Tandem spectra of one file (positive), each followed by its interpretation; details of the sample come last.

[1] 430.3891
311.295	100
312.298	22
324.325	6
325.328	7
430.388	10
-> [M]+ of C25H52NO4; a weak lead is bis(2-hydroxyethyl)-methyl-(2-octadecanoyloxyethyl)azanium, CCCCCCCCCCCCCCCCCC(=O)OCC[N+](C)(CCO)CCO or something close to it. It comes off at 8.5 min.
Candidates, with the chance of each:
  bis(2-hydroxyethyl)-methyl-(2-octadecanoyloxyethyl)azanium, CCCCCCCCCCCCCCCCCC(=O)OCC[N+](C)(CCO)CCO as [M]+ (0.62)
  2-(2-prop-2-enoxyethoxy)ethyl octadecanoate, C=CCOCCOCCOC(=O)CCCCCCCCCCCCCCCCC as [M+NH4]+ (0.04)
  2-[2-[2-(methylamino)ethoxy]ethoxy]ethyl octadecanoate, CCCCCCCCCCCCCCCCCC(=O)OCCOCCOCCNC as [M+H]+ (0.03)
  not listed (0.31)
Fragment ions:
  m/z 311.295 C20H39O2+ loss of C5H13NO2
  m/z 324.325 C21H42NO+ loss of C4H10O3
  m/z 430.388 C25H52NO4+ (precursor)

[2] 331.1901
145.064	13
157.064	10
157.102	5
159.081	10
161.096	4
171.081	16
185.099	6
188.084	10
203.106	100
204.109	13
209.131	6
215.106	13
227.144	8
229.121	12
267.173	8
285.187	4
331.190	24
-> Tentatively 15-Hydroxy-7-oxodehydroabietic acid, CC(C)(O)c1ccc2c(c1)C(=O)CC1C(C)(C(=O)O)CCCC21C (C20H26O4, [M+H]+). Class: Prenol lipids. It comes off at 5.7 min.
Candidates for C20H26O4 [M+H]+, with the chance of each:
  15-Hydroxy-7-oxodehydroabietic acid, CC(C)(O)c1ccc2c(c1)C(=O)CC1C(C)(C(=O)O)CCCC21C (0.60)
  not listed (0.40)
Fragment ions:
  m/z 145.064 C10H9O+ loss of C10H18O3
  m/z 157.064 C11H9O+ loss of C9H18O3
  m/z 157.102 C12H13+ loss of C8H14O4
  m/z 159.081 C11H11O+ loss of C9H16O3
  m/z 161.096 C11H13O+ loss of C9H14O3
  m/z 171.081 C12H11O+ loss of C8H16O3
  m/z 203.106 C13H15O2+ loss of C7H12O2
  m/z 209.131 C16H17+ loss of C4H10O4
  m/z 215.106 C14H15O2+ loss of C6H12O2
  m/z 227.144 C16H19O+ loss of C4H8O3
  m/z 229.121 C15H17O2+ loss of C5H10O2
  m/z 267.173 C19H23O+ loss of CH2O2 + H2O
  m/z 285.187 C19H25O2+ loss of CH2O2
  m/z 331.190 C20H27O4+ (precursor)

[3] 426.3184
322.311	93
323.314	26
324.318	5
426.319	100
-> Tentative composition C22H45NNaO5+. Another ion of the same compound would help confirm this. It comes off at 7.9 min.

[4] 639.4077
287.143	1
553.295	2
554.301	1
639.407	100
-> Likely Nonoxynol-9, CCCCCCCCCc1ccc(OCCOCCOCCOCCOCCOCCOCCOCCOCCO)cc1 or a close isomer (C33H60O10, [M+Na]+). This scan alone may not settle the call. It comes off at 8.3 min.
Candidates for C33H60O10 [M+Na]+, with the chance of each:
  Nonoxynol-9, CCCCCCCCCc1ccc(OCCOCCOCCOCCOCCOCCOCCOCCOCCO)cc1 (0.36)
  CCCCCCCCCc1ccccc1OCCOCCOCCOCCOCCOCCOCCOCCOCCO (0.04)
  not listed (0.60)
Fragment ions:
  m/z 553.295 C27H46NaO10+ loss of C6H14
  m/z 639.407 C33H60NaO10+ (precursor)

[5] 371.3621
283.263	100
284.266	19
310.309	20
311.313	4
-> Tentative composition C22H47N2O2+. This scan alone may not settle the call. It comes off at 7.9 min.
Fragment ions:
  m/z 283.263 C18H35O2+ loss of C4H12N2
  m/z 310.309 C20H40NO+ loss of C2H7NO

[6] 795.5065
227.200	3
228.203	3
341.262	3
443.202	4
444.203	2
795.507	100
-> Tentative composition C38H76NaO15+. Another ion of the same compound would help confirm this. It comes off at 8.1 min.

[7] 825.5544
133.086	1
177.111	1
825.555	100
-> Tentative composition C40H82NaO15+. Another ion of the same compound would help confirm this. It comes off at 8.4 min.
Fragment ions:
  m/z 133.086 C6H13O3+
  m/z 825.555 C40H82NaO15+ (precursor)

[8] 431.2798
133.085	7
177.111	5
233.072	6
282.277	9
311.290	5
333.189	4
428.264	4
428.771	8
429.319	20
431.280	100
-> The ion is C26H39O5+. This scan alone may not settle the call. It comes off at 8.9 min.

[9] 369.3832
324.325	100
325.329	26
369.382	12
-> Likely Stearamidopropyl dimethylamine, CCCCCCCCCCCCCCCCCC(=O)NCCCN(C)C or a close isomer (C23H48N2O, [M+H]+). Class: Fatty Acyls. It comes off at 8.2 min.
Candidates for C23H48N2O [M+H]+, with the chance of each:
  Stearamidopropyl dimethylamine, CCCCCCCCCCCCCCCCCC(=O)NCCCN(C)C (0.80)
  not listed (0.20)
Fragment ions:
  m/z 324.325 C21H42NO+ loss of C2H7N
  m/z 369.382 C23H49N2O+ (precursor)

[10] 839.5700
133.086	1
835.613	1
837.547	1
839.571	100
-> Tentative composition C41H84NaO15+. This scan alone may not settle the call. It comes off at 8.9 min.

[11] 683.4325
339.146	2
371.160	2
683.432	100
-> Tentatively Dereplicator Identification - 26-deoxylaidlomycin, CCC(=O)OC(C(C)C(=O)O)C(C)C1OC2(CCC(C)(C3CCC(C)(C4OC(C5OC(C)(O)C(C)CC5C)CC4C)O3)O2)CC(O)C1C (C37H62O11, [M+H]+). This scan alone may not settle the call. It comes off at 8.3 min.
Candidates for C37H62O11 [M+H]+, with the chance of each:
  Dereplicator Identification - 26-deoxylaidlomycin, CCC(=O)OC(C(C)C(=O)O)C(C)C1OC2(CCC(C)(C3CCC(C)(C4OC(C5OC(C)(O)C(C)CC5C)CC4C)O3)O2)CC(O)C1C (0.59)
  CCC(=O)OC(C(C)C(=O)O)C(C)C1OC2(CCC1C)CCC(C)(C1CCC(C)(C3OC(C4OC(O)(CO)C(C)CC4C)CC3C)O1)O2 (in silico) (0.03)
  not listed (0.38)
Fragment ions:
  m/z 339.146 C17H23O7+
  m/z 371.160 C25H23O3+
  m/z 683.432 C37H63O11+ (precursor)

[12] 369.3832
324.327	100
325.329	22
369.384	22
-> Likely Stearamidopropyl dimethylamine, CCCCCCCCCCCCCCCCCC(=O)NCCCN(C)C or a close isomer (C23H48N2O, [M+H]+). Class: Fatty Acyls. It comes off at 8.2 min.
Candidates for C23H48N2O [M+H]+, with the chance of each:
  Stearamidopropyl dimethylamine, CCCCCCCCCCCCCCCCCC(=O)NCCCN(C)C (0.80)
  not listed (0.20)
Fragment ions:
  m/z 324.327 C21H42NO+ loss of C2H7N
  m/z 369.384 C23H49N2O+ (precursor)

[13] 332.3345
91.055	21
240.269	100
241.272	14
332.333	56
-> [M]+ of C23H42N; a weak lead is dodecyl-[(4-ethylphenyl)methyl]-dimethylazanium, CCCCCCCCCCCC[N+](C)(C)Cc1ccc(CC)cc1 or something close to it. This scan alone may not settle the call. It comes off at 7.9 min.
Candidates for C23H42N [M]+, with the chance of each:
  dodecyl-[(4-ethylphenyl)methyl]-dimethylazanium, CCCCCCCCCCCC[N+](C)(C)Cc1ccc(CC)cc1 (0.50)
  not listed (0.50)
Fragment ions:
  m/z 91.055 C7H7+
  m/z 240.269 C16H34N+ loss of C7H8
  m/z 332.333 C23H42N+ (precursor)

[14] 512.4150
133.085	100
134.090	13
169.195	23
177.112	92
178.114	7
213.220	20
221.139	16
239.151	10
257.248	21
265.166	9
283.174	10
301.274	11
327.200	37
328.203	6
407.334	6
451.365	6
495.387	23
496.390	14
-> [M+NH4]+ of C26H54O8; a weak lead is Dodecylheptaglycol, CCCCCCCCCCCCOCCOCCOCCOCCOCCOCCOCCO or something close to it. It comes off at 8.6 min.
Candidates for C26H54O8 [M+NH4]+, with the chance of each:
  Dodecylheptaglycol, CCCCCCCCCCCCOCCOCCOCCOCCOCCOCCOCCO (0.64)
  not listed (0.36)
Fragment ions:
  m/z 133.085 C6H13O3+
  m/z 169.195 C12H25+
  m/z 213.220 C14H29O+
  m/z 221.139 C10H21O5+
  m/z 257.248 C16H33O2+
  m/z 265.166 C12H25O6+
  m/z 283.174 C12H27O7+
  m/z 327.200 C14H31O8+ loss of C12H27N
  m/z 407.334 C22H47O6+ loss of C4H11NO2
  m/z 451.365 C24H51O7+ loss of C2H7NO
  m/z 495.387 C26H55O8+ loss of NH3

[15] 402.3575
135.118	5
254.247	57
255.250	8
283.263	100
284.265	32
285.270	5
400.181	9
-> [M]+ of C23H48NO4; a weak lead is 2-hexadecanoyloxyethyl-bis(2-hydroxyethyl)-methylazanium, CCCCCCCCCCCCCCCC(=O)OCC[N+](C)(CCO)CCO or something close to it. This scan alone may not settle the call. It comes off at 7.9 min.
Candidates, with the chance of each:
  2-hexadecanoyloxyethyl-bis(2-hydroxyethyl)-methylazanium, CCCCCCCCCCCCCCCC(=O)OCC[N+](C)(CCO)CCO as [M]+ (0.64)
  2-[2-[2-(methylamino)ethoxy]ethoxy]ethyl hexadecanoate, CCCCCCCCCCCCCCCC(=O)OCCOCCOCCNC as [M+H]+ (0.03)
  not listed (0.33)
Fragment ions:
  m/z 135.118 C10H15+
  m/z 254.247 C16H32NO+ loss of C7H16O3
  m/z 283.263 C18H35O2+ loss of C5H13NO2

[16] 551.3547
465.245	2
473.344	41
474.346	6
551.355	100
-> Tentative composition C29H52NaO8+. It comes off at 8.3 min.

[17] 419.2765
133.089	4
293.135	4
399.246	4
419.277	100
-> Tentative composition C23H40NaO5+. Another ion of the same compound would help confirm this. It comes off at 8.4 min.

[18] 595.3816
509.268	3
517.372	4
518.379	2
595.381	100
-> Tentative composition C33H55O9+. This scan alone may not settle the call. It comes off at 8.3 min.

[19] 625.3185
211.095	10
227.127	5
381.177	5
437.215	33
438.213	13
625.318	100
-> Tentative composition C30H50NaO12+. It comes off at 6.9 min.

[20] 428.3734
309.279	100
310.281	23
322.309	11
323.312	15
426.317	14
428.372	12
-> [M]+ of C25H50NO4; a weak lead is CCCCCCCCC=CCCCCCCCC(=O)OCC[N+](C)(CCO)CCO or something close to it. It comes off at 7.9 min.
Candidates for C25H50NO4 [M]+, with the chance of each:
  CCCCCCCCC=CCCCCCCCC(=O)OCC[N+](C)(CCO)CCO (0.57)
  not listed (0.43)
Fragment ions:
  m/z 309.279 C20H37O2+ loss of C5H13NO2
  m/z 322.309 C21H40NO+ loss of C4H10O3
  m/z 428.372 C25H50NO4+ (precursor)

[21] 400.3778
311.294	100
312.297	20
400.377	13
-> [M]+ of C24H50NO3; a weak lead is 2-hydroxyethyl-dimethyl-(2-octadecanoyloxyethyl)azanium, CCCCCCCCCCCCCCCCCC(=O)OCC[N+](C)(C)CCO or something close to it. It comes off at 8.6 min.
Candidates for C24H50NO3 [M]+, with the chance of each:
  2-hydroxyethyl-dimethyl-(2-octadecanoyloxyethyl)azanium, CCCCCCCCCCCCCCCCCC(=O)OCC[N+](C)(C)CCO (0.59)
  not listed (0.41)
Fragment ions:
  m/z 311.294 C20H39O2+ loss of C4H11NO
  m/z 400.377 C24H50NO3+ (precursor)

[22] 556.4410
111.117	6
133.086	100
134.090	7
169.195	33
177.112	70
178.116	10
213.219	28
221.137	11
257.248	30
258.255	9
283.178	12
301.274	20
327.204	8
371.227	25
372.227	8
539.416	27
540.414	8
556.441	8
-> [M+NH4]+ of C28H58O9; a weak lead is Octaethylene glycol monododecyl ether, CCCCCCCCCCCCOCCOCCOCCOCCOCCOCCOCCOCCO or something close to it. Class: Organooxygen compounds. It comes off at 8.6 min.
Candidates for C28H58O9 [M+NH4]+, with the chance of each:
  Octaethylene glycol monododecyl ether, CCCCCCCCCCCCOCCOCCOCCOCCOCCOCCOCCOCCO (0.60)
  not listed (0.40)
Fragment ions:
  m/z 111.117 C8H15+
  m/z 133.086 C6H13O3+
  m/z 169.195 C12H25+
  m/z 213.219 C14H29O+
  m/z 221.137 C10H21O5+
  m/z 257.248 C16H33O2+
  m/z 301.274 C18H37O3+
  m/z 327.204 C14H31O8+
  m/z 371.227 C16H35O9+ loss of C12H27N
  m/z 372.227 C15H34NO9+ loss of C13H28
  m/z 539.416 C28H59O9+ loss of NH3
  m/z 540.414 C27H58NO9+ loss of CH4
  m/z 556.441 C28H62NO9+ (precursor)

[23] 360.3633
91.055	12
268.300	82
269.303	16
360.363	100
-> Likely Cetalkonium, CCCCCCCCCCCCCCCC[N+](C)(C)Cc1ccccc1 or a close isomer (C25H46N, [M]+). It comes off at 8.6 min.
Candidates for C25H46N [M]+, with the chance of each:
  Cetalkonium, CCCCCCCCCCCCCCCC[N+](C)(C)Cc1ccccc1 (0.83)
  not listed (0.17)
Fragment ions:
  m/z 91.055 C7H7+
  m/z 268.300 C18H38N+ loss of C7H8
  m/z 360.363 C25H46N+ (precursor)

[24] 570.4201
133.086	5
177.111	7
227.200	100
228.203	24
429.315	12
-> Likely CCCCCCCCCCCC(=O)OCCOCCOCCOCCOCCOCCOCCOCCO or a close isomer (C28H56O10, [M+NH4]+). It comes off at 8.2 min.
Candidates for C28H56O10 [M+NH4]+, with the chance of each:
  CCCCCCCCCCCC(=O)OCCOCCOCCOCCOCCOCCOCCOCCO (0.75)
  not listed (0.25)
Fragment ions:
  m/z 133.086 C6H13O3+
  m/z 227.200 C14H27O2+

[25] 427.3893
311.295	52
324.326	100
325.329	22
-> [M+H]+ of C25H50N2O3; a weak lead is carboxymethyl-dimethyl-[3-(octadecanoylamino)propyl]azanium, CCCCCCCCCCCCCCCCCC(=O)NCCC[N+](C)(C)CC(=O)[O-] or something close to it. It comes off at 8.4 min.
Candidates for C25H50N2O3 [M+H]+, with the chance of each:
  carboxymethyl-dimethyl-[3-(octadecanoylamino)propyl]azanium, CCCCCCCCCCCCCCCCCC(=O)NCCC[N+](C)(C)CC(=O)[O-] (0.53)
  not listed (0.47)
Fragment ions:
  m/z 311.295 C20H39O2+ loss of C5H12N2O
  m/z 324.326 C21H42NO+ loss of C4H9NO2

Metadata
Species named by the depositors: Homo sapiens
Acquired on: maXis
Health: no asthma
Material: child mattress dust
Data set: Mattress Dust
Keywords: asthma
